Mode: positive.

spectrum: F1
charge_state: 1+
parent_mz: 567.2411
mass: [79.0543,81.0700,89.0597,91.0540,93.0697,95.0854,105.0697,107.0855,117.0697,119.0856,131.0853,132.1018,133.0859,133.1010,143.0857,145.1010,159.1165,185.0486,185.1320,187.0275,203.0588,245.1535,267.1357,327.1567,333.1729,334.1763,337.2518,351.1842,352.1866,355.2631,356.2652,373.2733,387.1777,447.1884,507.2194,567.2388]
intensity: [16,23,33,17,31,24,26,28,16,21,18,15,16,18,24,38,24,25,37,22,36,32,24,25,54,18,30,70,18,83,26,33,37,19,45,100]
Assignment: Mass differences fit C2H4O2 to 507.2194, C6H12O6 to 387.1777. Small ions: 159.1165 C12H15+, 145.1010 C11H13+, 143.0857 C11H11+, 132.1018 C6H14NO2+, 131.0853 C10H11+, 119.0856 C9H11+, 117.0697 C9H9+, 107.0855 C8H11+, 105.0697 C8H9+, 95.0854 C7H11+, 93.0697 C7H9+, 91.0540 C7H7+, 89.0597 C4H9O2+, 81.0700 C6H9+, 79.0543 C6H7+. No confident formula. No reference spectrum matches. Retention 5.3 min.

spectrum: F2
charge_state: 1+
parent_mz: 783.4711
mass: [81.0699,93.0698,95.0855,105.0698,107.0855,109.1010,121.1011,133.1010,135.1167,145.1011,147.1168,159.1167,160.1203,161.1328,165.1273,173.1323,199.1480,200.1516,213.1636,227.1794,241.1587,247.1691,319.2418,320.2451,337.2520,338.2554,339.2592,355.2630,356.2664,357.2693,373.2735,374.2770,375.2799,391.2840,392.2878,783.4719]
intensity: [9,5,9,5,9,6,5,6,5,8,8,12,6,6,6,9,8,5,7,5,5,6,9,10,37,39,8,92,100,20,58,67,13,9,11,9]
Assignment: Ion formula probably C36H72NaO16+. This ion alone may not settle the call. Retention 5.3 min.

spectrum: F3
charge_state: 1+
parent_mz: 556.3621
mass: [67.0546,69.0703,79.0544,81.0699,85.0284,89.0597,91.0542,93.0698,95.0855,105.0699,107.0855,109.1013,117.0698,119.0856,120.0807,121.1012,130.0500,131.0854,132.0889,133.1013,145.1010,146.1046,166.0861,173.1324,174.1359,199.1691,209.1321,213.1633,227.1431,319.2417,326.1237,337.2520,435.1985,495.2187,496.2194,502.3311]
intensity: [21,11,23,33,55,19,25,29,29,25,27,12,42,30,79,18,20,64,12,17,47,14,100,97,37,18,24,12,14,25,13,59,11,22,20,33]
label: ["C5H7+","C5H9+","C6H7+","C6H9+","C4H5O2+",null,"C7H7+","C7H9+","C7H11+","C8H9+","C8H11+","C8H13+","C9H9+","C9H11+","C8H10N+","C9H13+","C5H8NO3+","C10H11+",null,null,"C11H13+",null,"C9H12NO2+","C13H17+",null,"C12H23O2+","C16H17+","C16H21+","C16H19O+","C24H31+",null,"C24H33O+",null,null,null,"C33H44NO3+ (loss of 3 H2O)"]
Assignment: [M+H]+ of C33H49NO6; probably Phe-CA, CC(CCC(=O)NC(Cc1ccccc1)C(=O)O)C1CCC2C3C(O)CC4CC(O)CCC4(C)C3CC(O)C12C or a near isomer. Confidence 0.77. Retention 5.3 min.

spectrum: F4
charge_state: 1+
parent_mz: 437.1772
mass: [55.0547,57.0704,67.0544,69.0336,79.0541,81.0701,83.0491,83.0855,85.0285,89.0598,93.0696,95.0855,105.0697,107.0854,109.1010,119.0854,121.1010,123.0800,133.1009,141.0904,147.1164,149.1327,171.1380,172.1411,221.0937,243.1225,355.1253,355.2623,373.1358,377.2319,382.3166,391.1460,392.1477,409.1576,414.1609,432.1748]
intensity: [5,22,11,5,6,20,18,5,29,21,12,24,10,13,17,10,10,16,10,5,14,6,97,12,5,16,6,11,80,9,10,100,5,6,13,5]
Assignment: Small ions: 171.1380 C10H19O2+, 149.1327 C11H17+, 147.1164 C11H15+, 121.1010 C9H13+, 119.0854 C9H11+, 109.1010 C8H13+, 107.0854 C8H11+, 105.0697 C8H9+, 95.0855 C7H11+, 93.0696 C7H9+, 89.0598 C4H9O2+, 85.0285 C4H5O2+, 83.0855 C6H11+, 83.0491 C5H7O+, 81.0701 C6H9+, 79.0541 C6H7+, 69.0336 C4H5O+, 67.0544 C5H7+, 57.0704 C4H9+, 55.0547 C4H7+. No confident formula. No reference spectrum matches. Retention 5.3 min.

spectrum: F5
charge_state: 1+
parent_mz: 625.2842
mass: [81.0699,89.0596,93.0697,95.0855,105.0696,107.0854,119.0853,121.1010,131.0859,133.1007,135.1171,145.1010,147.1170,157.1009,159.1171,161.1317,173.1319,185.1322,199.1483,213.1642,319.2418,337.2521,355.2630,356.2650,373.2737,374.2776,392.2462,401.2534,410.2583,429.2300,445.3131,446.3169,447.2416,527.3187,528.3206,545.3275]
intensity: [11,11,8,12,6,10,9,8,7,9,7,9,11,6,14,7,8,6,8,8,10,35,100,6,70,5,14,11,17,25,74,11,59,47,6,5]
label: ["C6H9+","C4H9O2+","C7H9+","C7H11+","C8H9+","C8H11+","C9H11+","C9H13+","C10H11+",null,"C10H15+","C11H13+","C11H15+","C12H13+","C12H15+","C12H17+","C13H17+","C14H17+","C15H19+","C16H21+",null,null,null,null,"C24H37O3+",null,null,"C21H37O7+",null,null,"C22H46NaO7+",null,null,"C26H48NaO9+ (loss of H2O4S)",null,"C26H50NaO10+ (loss of SO3)"]
Assignment: Ion formula probably C26H50NaO13S+. This ion alone may not settle the call. Confidence 0.53. Retention 5.3 min.

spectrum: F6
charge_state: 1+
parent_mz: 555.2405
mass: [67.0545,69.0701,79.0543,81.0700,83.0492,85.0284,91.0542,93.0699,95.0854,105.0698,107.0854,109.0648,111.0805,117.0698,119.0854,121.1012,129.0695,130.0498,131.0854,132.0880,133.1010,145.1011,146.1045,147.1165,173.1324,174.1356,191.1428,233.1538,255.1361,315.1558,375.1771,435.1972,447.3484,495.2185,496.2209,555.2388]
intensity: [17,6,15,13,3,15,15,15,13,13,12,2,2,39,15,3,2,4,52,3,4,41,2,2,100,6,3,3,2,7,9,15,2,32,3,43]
label: ["C5H7+","C5H9+","C6H7+","C6H9+",null,"C4H5O2+","C7H7+","C7H9+","C7H11+","C8H9+","C8H11+",null,null,"C9H9+","C9H11+",null,null,null,"C10H11+",null,null,"C11H13+",null,null,"C13H17+",null,null,null,null,"C17H24NaO4+","C19H28NaO6+","C21H32NaO8+",null,"C23H36NaO10+ (loss of C2H4O2)",null,"precursor"]
Assignment: Ion formula probably C25H40NaO12+. This ion alone may not settle the call. Confidence 0.73. Retention 5.3 min.

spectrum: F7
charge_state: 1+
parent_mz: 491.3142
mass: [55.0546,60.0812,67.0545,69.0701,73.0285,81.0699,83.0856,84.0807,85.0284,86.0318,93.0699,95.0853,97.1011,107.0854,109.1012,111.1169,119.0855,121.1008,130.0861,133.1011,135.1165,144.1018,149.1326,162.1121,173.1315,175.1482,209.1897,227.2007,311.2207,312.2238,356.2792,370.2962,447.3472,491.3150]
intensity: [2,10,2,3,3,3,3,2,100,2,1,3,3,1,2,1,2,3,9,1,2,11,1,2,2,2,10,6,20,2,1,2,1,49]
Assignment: Small ions: 144.1018 C7H14NO2+, 130.0861 C6H12NO2+, 85.0284 C4H5O2+, 60.0812 C3H10N+. Candidate ion formulas, none certain: C24H47N2O6S+ 0.31. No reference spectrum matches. Retention 5.3 min.

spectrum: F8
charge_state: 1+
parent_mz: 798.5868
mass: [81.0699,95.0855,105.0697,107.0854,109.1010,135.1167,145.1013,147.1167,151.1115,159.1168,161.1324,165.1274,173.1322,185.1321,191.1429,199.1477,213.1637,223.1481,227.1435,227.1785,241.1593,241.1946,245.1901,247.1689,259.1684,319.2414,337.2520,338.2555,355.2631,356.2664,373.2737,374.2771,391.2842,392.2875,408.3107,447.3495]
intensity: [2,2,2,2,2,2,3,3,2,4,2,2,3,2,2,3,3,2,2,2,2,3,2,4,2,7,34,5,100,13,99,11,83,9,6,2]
label: [null,null,null,null,null,null,null,null,null,"C12H15+",null,null,null,null,null,null,null,null,null,null,null,null,null,null,null,"C24H31+","C24H33O+",null,"C24H35O2+",null,"C24H37O3+",null,"C24H39O4+",null,"C24H42NO4+",null]
Assignment: Ion formula probably C48H80NO8+. This ion alone may not settle the call. Confidence 0.78. Retention 5.3 min.

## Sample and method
Organism or sample type: Homo sapiens
Acquired on: Q Exactive
Study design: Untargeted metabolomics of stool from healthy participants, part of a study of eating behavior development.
Material: stool
Clinical group: healthy
Method: C18 RP-UHPLC, Q Exactive, positive mode
Extract: ethanol-water (9:1)
Dataset: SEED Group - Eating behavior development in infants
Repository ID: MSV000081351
